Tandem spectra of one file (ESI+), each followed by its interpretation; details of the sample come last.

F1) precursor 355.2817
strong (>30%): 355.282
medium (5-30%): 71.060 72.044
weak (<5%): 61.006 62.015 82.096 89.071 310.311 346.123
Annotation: Reads as siloxane background ion. A better scan would help confirm this. Retention time: 688 s.

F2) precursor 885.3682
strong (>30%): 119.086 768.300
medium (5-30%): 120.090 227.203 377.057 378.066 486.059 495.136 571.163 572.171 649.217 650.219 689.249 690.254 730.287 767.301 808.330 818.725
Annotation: [M+H]+ of C53H58O8P2; best candidate, uncertain: CC(C)(c1ccccc1)c1ccc(OP2(=O)OCC3(CO2)COP(=O)(Oc2ccc(C(C)(C)c4ccccc4)cc2C(C)(C)c2ccccc2)OC3)c(C(C)(C)c2ccccc2)c1. A better scan would help confirm this. Retention time: 689 s.
Peak formulas, by exact mass: 808.330: C47H54O8P2+• | 690.254: C45H39O5P+• | 572.171: C29H34O8P2+• | 571.163: C29H33O8P2+ | 377.057: C21H14O5P+ | 119.086: C9H11+
Candidates for C53H58O8P2 [M+H]+, with the chance of each: CC(C)(c1ccccc1)c1ccc(OP2(=O)OCC3(CO2)COP(=O)(Oc2ccc(C(C)(C)c4ccccc4)cc2C(C)(C)c2ccccc2)OC3)c(C(C)(C)c2ccccc2)c1 64% | not listed 36%

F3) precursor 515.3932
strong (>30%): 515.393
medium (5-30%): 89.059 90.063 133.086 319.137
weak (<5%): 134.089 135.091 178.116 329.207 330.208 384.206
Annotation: Ion C27H56NaO7+, likely [M+Na]+ of C27H56O7; structure open. This ion alone may not settle the call. Retention time: 690 s.

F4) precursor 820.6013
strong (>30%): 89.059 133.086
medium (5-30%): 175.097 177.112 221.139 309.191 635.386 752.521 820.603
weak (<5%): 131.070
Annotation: Small ions: 133.086 C6H13O3+, 89.059 C4H9O2+. Retention time: 690 s.

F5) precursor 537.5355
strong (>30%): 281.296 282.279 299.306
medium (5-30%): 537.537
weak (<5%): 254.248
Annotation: [M+H]+ of C34H68N2O2; a weak lead is N-[2-(hexadecanoylamino)ethyl]hexadecanamide, CCCCCCCCCCCCCCCC(=O)NCCNC(=O)CCCCCCCCCCCCCCC or something close to it. Retention time: 690 s.
Peak formulas, by exact mass: 537.537: C34H69N2O2+ precursor | 299.306: C18H39N2O+ | 282.279: C18H36NO+ | 281.296: C18H37N2+ | 254.248: C16H32NO+
Candidates for C34H68N2O2 [M+H]+, with the chance of each: N-[2-(hexadecanoylamino)ethyl]hexadecanamide, CCCCCCCCCCCCCCCC(=O)NCCNC(=O)CCCCCCCCCCCCCCC 57% | CCCCCCCCCCCCCCCCCC(=O)NCCNC(=O)CCCCCCCCCCCCC (in silico) 4% | not listed 39%

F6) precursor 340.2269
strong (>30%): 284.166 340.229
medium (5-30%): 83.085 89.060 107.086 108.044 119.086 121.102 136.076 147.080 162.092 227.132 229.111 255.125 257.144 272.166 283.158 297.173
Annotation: Ion C22H30NO2+, likely [M+H]+ of C22H29NO2; structure open. Retention time: 691 s.
Peak formulas, by exact mass: 340.229: C22H30NO2+ precursor | 297.173: C19H23NO2+• | 255.125: C16H17NO2+• | 147.080: C10H11O+ loss of C12H19NO | 136.076: C8H10NO+ | 121.102: C9H13+ | 119.086: C9H11+ | 108.044: C6H6NO+ | 107.086: C8H11+ | 83.085: C6H11+
Candidates for C22H29NO2 [M+H]+, with the chance of each: CCOc1ccc(N=C2C=C(C(C)(C)C)C(=O)C(C(C)(C)C)=C2)cc1 (in silico) 17% | not listed 83%

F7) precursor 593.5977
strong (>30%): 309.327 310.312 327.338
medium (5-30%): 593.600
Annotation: Likely CCCCCCCCCCCCCCCCCC(=O)NCCNC(=O)CCCCCCCCCCCCCCCCC or a close isomer (C38H76N2O2, [M+H]+). Retention time: 691 s.
Peak formulas, by exact mass: 593.600: C38H77N2O2+ precursor | 327.338: C20H43N2O+ | 310.312: C20H40NO+ | 309.327: C20H41N2+
Candidates for C38H76N2O2 [M+H]+, with the chance of each: CCCCCCCCCCCCCCCCCC(=O)NCCNC(=O)CCCCCCCCCCCCCCCCC 75% | not listed 25%

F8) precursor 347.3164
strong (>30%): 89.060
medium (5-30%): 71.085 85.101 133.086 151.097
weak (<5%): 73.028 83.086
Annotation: [M+H]+ of C20H42O4; a weak lead is 2-[2-(2-tetradecoxyethoxy)ethoxy]ethanol, CCCCCCCCCCCCCCOCCOCCOCCO or something close to it. Retention time: 692 s.
Peak formulas, by exact mass: 151.097: C6H15O4+ loss of C14H28 | 85.101: C6H13+ | 83.086: C6H11+ | 73.028: C3H5O2+ | 71.085: C5H11+
Candidates for C20H42O4 [M+H]+, with the chance of each: 2-[2-(2-tetradecoxyethoxy)ethoxy]ethanol, CCCCCCCCCCCCCCOCCOCCOCCO 70% | not listed 30%

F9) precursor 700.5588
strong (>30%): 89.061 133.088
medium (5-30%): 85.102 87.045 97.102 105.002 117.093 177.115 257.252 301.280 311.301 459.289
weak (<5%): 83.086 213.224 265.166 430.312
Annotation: Tentative composition C36H78NO11+. Retention time: 692 s.

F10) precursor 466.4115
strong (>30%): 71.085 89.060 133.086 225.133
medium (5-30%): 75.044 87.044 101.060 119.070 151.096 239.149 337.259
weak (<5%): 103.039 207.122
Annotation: [M+NH4]+ of C25H52O6; a weak lead is CCCCCCCCCCCCCCCOCCOCCOCCOCCOCCO or something close to it. Retention time: 692 s.
Peak formulas, by exact mass: 337.259: C17H37O6+ loss of C8H19N | 239.149: C10H23O6+ | 225.133: C9H21O6+ | 207.122: C9H19O5+ | 151.096: C6H15O4+ | 119.070: C5H11O3+ | 103.039: C4H7O3+ | 101.060: C5H9O2+ | 87.044: C4H7O2+ | 75.044: C3H7O2+ | 71.085: C5H11+
Candidates for C25H52O6 [M+NH4]+, with the chance of each: CCCCCCCCCCCCCCCOCCOCCOCCOCCOCCO 50% | not listed 50%

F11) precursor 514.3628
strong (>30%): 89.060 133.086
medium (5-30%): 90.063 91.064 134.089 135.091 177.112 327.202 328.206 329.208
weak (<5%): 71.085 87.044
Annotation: Small ions: 133.086 C6H13O3+, 89.060 C4H9O2+. Retention time: 693 s.

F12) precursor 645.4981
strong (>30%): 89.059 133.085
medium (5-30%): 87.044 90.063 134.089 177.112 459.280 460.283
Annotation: Ion C32H70NO11+, likely [M+NH4]+ of C32H66O11; structure open. What was isolated is the M+1 isotope of that ion. Retention time: 694 s.

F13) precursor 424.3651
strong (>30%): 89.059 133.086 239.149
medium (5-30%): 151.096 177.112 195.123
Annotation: Likely Laureth-5, CCCCCCCCCCCCOCCOCCOCCOCCOCCO or a close isomer (C22H46O6, [M+NH4]+). Class: Organooxygen compounds. Retention time: 695 s.
Peak formulas, by exact mass: 239.149: C10H23O6+ loss of C12H27N | 195.123: C8H19O5+ | 151.096: C6H15O4+
Candidates for C22H46O6 [M+NH4]+, with the chance of each: Laureth-5, CCCCCCCCCCCCOCCOCCOCCOCCOCCO 24% | CCCCCCCCCCC(C)OCCOCCOCCOCCOCCO 17% | CCCCCCCCCC(CC)OCCOCCOCCOCCOCCO 9% | CCCCCCCC(CCCC)OCCOCCOCCOCCOCCO 4% | not listed 46%

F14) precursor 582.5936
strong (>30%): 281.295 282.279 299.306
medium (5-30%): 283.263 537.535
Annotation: [M+NH4]+ of C36H72N2O2; a weak lead is N-[2-(hexadecanoylamino)ethyl]octadecanamide, CCCCCCCCCCCCCCCCCC(=O)NCCNC(=O)CCCCCCCCCCCCCCC or something close to it. Retention time: 696 s.
Peak formulas, by exact mass: 537.535: C34H69N2O2+ loss of C2H7N | 299.306: C18H39N2O+ | 283.263: C18H35O2+ | 282.279: C18H36NO+ | 281.295: C18H37N2+
Candidates for C36H72N2O2 [M+NH4]+, with the chance of each: N-[2-(hexadecanoylamino)ethyl]octadecanamide, CCCCCCCCCCCCCCCCCC(=O)NCCNC(=O)CCCCCCCCCCCCCCC 65% | not listed 35%

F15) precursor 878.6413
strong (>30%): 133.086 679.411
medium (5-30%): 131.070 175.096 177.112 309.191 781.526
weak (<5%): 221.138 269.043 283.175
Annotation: Tentative composition C43H92NO16+. Retention time: 696 s.
Peak formulas, by exact mass: 679.411: C30H63O16+ loss of C13H29N | 309.191: C14H29O7+ | 283.175: C12H27O7+ | 221.138: C10H21O5+ | 177.112: C8H17O4+ | 175.096: C8H15O4+ | 133.086: C6H13O3+ | 131.070: C6H11O3+
Candidates for C43H88O16 [M+NH4]+, with the chance of each: CCCCCCCCCCCCCOCCOCCOCCOCCOCCOCCOCCOCCOCCOCCOCCOCCOCCOCCOCCO 32% | not listed 68%

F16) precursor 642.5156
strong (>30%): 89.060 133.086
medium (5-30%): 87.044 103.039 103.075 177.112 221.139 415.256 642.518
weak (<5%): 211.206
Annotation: Ion C33H72NO10+, likely [M+NH4]+ of C33H68O10; structure open. Retention time: 696 s.
Peak formulas, by exact mass: 642.518: C33H72NO10+ precursor | 211.206: C14H27O+ | 177.112: C8H17O4+ | 133.086: C6H13O3+ | 103.075: C5H11O2+ | 103.039: C4H7O3+ | 89.060: C4H9O2+ | 87.044: C4H7O2+
Candidates for C33H68O10 [M+NH4]+, with the chance of each: CCCCCCCCCCCCCCCOCCOCCOCCOCCOCCOCCOCCOCCOCCO 46% | CCCCCCCCCCCCCC(C)OCCOCCOCCOCCOCCOCCOCCOCCOCCO (in silico) 3% | not listed 51%

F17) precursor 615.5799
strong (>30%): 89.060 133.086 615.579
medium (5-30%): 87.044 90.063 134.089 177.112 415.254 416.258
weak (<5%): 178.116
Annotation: [M+Na]+ of C38H76N2O2; a weak lead is CCCCCCCCCCCCCCCCCC(=O)NCCNC(=O)CCCCCCCCCCCCCCCCC or something close to it. This ion alone may not settle the call. Retention time: 696 s.
Peak formulas, by exact mass: 615.579: C38H76N2NaO2+ precursor | 87.044: C4H7O2+

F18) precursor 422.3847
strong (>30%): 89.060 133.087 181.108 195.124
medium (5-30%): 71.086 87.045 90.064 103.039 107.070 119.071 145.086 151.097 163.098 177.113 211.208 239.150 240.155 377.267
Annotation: Ion C23H52NO5+, likely [M+NH4]+ of C23H48O5; structure open. A better scan would help confirm this. Retention time: 697 s.
Peak formulas, by exact mass: 151.097: C6H15O4+ | 145.086: C7H13O3+ | 107.070: C4H11O3+ | 103.039: C4H7O3+ | 87.045: C4H7O2+ | 71.086: C5H11+
Candidates for C23H48O5 [M+NH4]+, with the chance of each: 2-[2-[2-(2-pentadecoxyethoxy)ethoxy]ethoxy]ethanol, CCCCCCCCCCCCCCCOCCOCCOCCOCCO 39% | not listed 61%

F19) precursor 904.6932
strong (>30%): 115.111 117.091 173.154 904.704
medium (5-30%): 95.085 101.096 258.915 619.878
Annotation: Tentative composition C46H98NO15+. Retention time: 700 s.
Peak formulas, by exact mass: 173.154: C10H21O2+ | 117.091: C6H13O2+ | 115.111: C7H15O+ | 101.096: C6H13O+ | 95.085: C7H11+
Candidates for C46H94O15 [M+NH4]+, with the chance of each: CCCCOCC(C)OCC(C)OCC(C)OCC(C)OCC(C)OCC(C)OCC(C)OCC(C)OCC(C)OCC(C)OCC(C)OCC(C)OCC(C)OCC(C)O 43% | CCCCOC(C)COC(C)COC(C)COC(C)COC(C)COC(C)COC(C)COC(C)COC(C)COC(C)COC(C)COC(C)COC(C)COC(C)CO 9% | not listed 48%

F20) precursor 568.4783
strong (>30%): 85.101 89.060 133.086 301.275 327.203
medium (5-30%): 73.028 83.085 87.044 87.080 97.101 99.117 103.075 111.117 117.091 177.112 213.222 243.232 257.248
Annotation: [M+NH4]+ of C30H62O8; a weak lead is CCCCCCCCCCCCCCCCOCCOCCOCCOCCOCCOCCOCCO or something close to it. Retention time: 700 s.
Peak formulas, by exact mass: 327.203: C14H31O8+ | 301.275: C18H37O3+ | 257.248: C16H33O2+ | 243.232: C15H31O2+ | 213.222: C14H29O+ | 117.091: C6H13O2+ | 111.117: C8H15+ | 103.075: C5H11O2+ | 99.117: C7H15+ | 97.101: C7H13+ | 87.080: C5H11O+ | 87.044: C4H7O2+ | 85.101: C6H13+ | 83.085: C6H11+ | 73.028: C3H5O2+
Candidates for C30H62O8 [M+NH4]+, with the chance of each: CCCCCCCCCCCCCCCCOCCOCCOCCOCCOCCOCCOCCO 19% | CCCCCCCCCCCCOCCOCCOCCOCCOCCOCCOCCOCCCC 16% | not listed 65%

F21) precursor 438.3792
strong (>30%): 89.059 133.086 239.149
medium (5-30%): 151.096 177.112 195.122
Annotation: Ion C23H52NO6+, likely [M+NH4]+ of C23H48O6; structure open. Class: Organooxygen compounds. Retention time: 702 s.
Peak formulas, by exact mass: 239.149: C10H23O6+ loss of C13H29N | 195.122: C8H19O5+ | 151.096: C6H15O4+
Candidates for C23H48O6 [M+NH4]+, with the chance of each: 2-[2-[2-[2-(2-tridecoxyethoxy)ethoxy]ethoxy]ethoxy]ethanol, CCCCCCCCCCCCCOCCOCCOCCOCCOCCO 20% | CCCCCCCCCCCC(C)OCCOCCOCCOCCOCCO (in silico) 11% | not listed 69%

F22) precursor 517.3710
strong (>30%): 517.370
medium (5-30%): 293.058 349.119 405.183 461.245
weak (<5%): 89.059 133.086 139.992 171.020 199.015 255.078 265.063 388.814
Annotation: Ion formula C26H54NaO8+; adduct and structure open. This ion alone may not settle the call. Retention time: 702 s.

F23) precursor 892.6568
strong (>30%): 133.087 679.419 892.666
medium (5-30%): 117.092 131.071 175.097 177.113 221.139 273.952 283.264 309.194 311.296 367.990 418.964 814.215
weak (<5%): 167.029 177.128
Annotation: Small ions: 131.071 C6H11O3+, 117.092 C6H13O2+. Retention time: 702 s.

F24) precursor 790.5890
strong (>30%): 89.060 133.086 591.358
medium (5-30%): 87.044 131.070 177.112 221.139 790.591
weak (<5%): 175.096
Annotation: Ion C39H84NO14+, likely [M+NH4]+ of C39H80O14; structure open. Retention time: 703 s.
Peak formulas, by exact mass: 790.591: C39H84NO14+ precursor | 591.358: C26H55O14+ loss of C13H29N | 221.139: C10H21O5+ | 177.112: C8H17O4+ | 175.096: C8H15O4+ | 133.086: C6H13O3+ | 131.070: C6H11O3+ | 89.060: C4H9O2+ | 87.044: C4H7O2+
Candidates for C39H80O14 [M+NH4]+, with the chance of each: CCCCCCCCCCCCCOCCOCCOCCOCCOCCOCCOCCOCCOCCOCCOCCOCCOCCO 30% | CCCCCCCCCCCC(C)OCCOCCOCCOCCOCCOCCOCCOCCOCCOCCOCCOCCOCCO (in silico) 4% | CC(C)CCCCCCCCCCOCCOCCOCCOCCOCCOCCOCCOCCOCCOCCOCCOCCOCCO 4% | not listed 62%

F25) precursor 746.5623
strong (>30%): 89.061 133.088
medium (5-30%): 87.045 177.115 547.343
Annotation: Tentative composition C37H80NO13+. Retention time: 704 s.

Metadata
Organism or sample type: Escherichia coli
Acquired on: Orbitrap ID-X
Medium: LB
Extract: methanol pellet extraction
Method: Orbitrap ID-X LC-MS/MS
Data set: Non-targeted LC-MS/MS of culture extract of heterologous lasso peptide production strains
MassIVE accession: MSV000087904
